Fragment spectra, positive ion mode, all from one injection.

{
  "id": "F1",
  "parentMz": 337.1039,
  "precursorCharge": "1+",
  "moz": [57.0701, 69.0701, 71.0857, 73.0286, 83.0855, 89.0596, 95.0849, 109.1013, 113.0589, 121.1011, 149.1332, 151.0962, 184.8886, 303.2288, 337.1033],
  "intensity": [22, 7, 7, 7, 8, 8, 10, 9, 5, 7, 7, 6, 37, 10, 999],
  "assignment": ["C4H9+", "C5H9+", "C5H11+", "C3H5O2+", "C6H11+", "", "C7H11+", "C8H13+", "C6H9O2+", "C9H13+", "", "", "", "", "C18H18NaO5+ (precursor)"]
}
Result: Ion C18H18NaO5+, likely [M+Na]+ of C18H18O5; structure open. This scan alone may not settle the call. Retention time: 5.5 min.

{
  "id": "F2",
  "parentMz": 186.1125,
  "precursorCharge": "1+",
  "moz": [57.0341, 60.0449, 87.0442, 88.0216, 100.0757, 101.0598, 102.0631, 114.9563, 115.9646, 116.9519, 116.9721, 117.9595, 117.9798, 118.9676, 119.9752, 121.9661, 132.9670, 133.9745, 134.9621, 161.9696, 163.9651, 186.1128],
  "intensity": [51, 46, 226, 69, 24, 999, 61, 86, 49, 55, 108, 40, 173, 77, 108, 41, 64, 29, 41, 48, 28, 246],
  "assignment": ["C3H5O+", "C2H6NO+", "C4H7O2+ (loss of C5H9NO)", "", "", "C5H9O2+ (loss of C4H7NO)", "", "", "", "", "", "", "", "", "", "", "", "", "", "", "", "C9H16NO3+ (precursor)"]
}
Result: Ion formula probably C9H16NO3+. Retention time: 5.5 min.

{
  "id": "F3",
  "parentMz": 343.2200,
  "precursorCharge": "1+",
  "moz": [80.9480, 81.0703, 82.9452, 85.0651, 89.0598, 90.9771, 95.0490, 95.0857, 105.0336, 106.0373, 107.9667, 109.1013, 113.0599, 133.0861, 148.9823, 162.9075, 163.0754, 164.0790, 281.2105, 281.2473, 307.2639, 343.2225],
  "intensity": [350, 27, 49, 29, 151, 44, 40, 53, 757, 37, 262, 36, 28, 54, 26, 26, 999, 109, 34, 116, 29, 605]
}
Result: By mass alone: 95.0857 C7H11+, 89.0598 C4H9O2+. Possible markers: 89.0598 (polyethylene glycol unit). Retention time: 5.5 min.

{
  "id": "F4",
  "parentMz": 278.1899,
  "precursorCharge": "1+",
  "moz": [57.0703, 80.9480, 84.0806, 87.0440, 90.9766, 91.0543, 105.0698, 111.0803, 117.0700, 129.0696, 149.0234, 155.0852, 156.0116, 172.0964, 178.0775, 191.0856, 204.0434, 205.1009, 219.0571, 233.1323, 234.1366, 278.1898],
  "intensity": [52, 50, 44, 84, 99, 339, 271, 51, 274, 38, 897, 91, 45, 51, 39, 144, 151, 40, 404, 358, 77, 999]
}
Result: Ion formula C20H24N+; adduct and structure open. Retention time: 5.5 min.

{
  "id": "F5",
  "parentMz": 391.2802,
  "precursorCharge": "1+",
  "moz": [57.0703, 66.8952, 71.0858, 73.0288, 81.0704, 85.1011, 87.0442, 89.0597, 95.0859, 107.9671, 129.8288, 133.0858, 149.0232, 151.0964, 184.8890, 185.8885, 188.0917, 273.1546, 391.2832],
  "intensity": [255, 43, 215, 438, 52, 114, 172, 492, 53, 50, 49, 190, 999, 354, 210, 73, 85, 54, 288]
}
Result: By mass alone: 95.0859 C7H11+, 89.0597 C4H9O2+, 87.0442 C4H7O2+, 85.1011 C6H13+, 81.0704 C6H9+, 73.0288 C3H5O2+, 71.0858 C5H11+, 57.0703 C4H9+. Possible markers: 89.0597 (polyethylene glycol unit). Retention time: 5.5 min.

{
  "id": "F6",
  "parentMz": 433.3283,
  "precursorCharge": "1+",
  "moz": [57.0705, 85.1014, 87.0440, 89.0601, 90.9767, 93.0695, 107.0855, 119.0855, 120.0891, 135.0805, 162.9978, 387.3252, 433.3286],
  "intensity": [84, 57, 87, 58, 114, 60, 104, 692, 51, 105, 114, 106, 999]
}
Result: Candidate ion formulas, none certain: C22H45N2O6+ 0.69; C27H45O4+ 0.23. Top candidate: [M+H]+ of C22H44N2O6. Assuming C22H45N2O6+: fragments: 135.0805 C9H11O+, 119.0855 C9H11+, 107.0855 C8H11+, 93.0695 C7H9+, 87.0440 C4H7O2+, 85.1014 C6H13+, 57.0705 C4H9+. Mass differences fit CH2O2 to 387.3252. Retention time: 5.5 min.

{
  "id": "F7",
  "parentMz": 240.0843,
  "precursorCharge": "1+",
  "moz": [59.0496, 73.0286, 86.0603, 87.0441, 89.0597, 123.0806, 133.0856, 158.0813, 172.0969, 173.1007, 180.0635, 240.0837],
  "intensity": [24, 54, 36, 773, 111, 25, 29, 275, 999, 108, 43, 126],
  "assignment": ["", "C3H5O2+", "", "C4H7O2+", "C4H9O2+", "", "", "C7H12NO3+ (loss of C2H3NaO2)", "C8H14NO3+ (loss of CHNaO2)", "", "C7H11NNaO3+ (loss of C2H4O2)", "C9H15NNaO5+ (precursor)"]
}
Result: Ion C9H15NNaO5+, likely [M+Na]+ of C9H15NO5; structure open. This ion alone may not settle the call. Retention time: 5.5 min.

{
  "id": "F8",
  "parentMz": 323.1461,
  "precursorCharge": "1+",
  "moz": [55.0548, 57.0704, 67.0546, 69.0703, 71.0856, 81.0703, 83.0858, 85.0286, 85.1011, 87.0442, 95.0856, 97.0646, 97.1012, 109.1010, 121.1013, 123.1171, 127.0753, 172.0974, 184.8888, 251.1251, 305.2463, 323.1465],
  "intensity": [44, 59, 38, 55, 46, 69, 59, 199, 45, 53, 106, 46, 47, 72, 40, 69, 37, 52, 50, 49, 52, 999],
  "assignment": ["C4H7+", "C4H9+", "C5H7+", "C5H9+", "C5H11+", "C6H9+", "C6H11+", "C4H5O2+", "C6H13+", "C4H7O2+", "C7H11+", "C6H9O+", "C7H13+", "C8H13+", "C9H13+", "C9H15+", "C7H11O2+", "", "", "C12H20NaO4+ (loss of C3H4O2)", "", "C15H24NaO6+ (precursor)"]
}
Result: Ion formula probably C15H24NaO6+. This scan alone may not settle the call. Retention time: 5.5 min.

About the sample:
Organism: Homo sapiens
Instrument: Q Exactive
Run details: extract: ethanol-water (9:1); run type: standard; method: C18 reverse phase, positive ESI, Q Exactive
MassIVE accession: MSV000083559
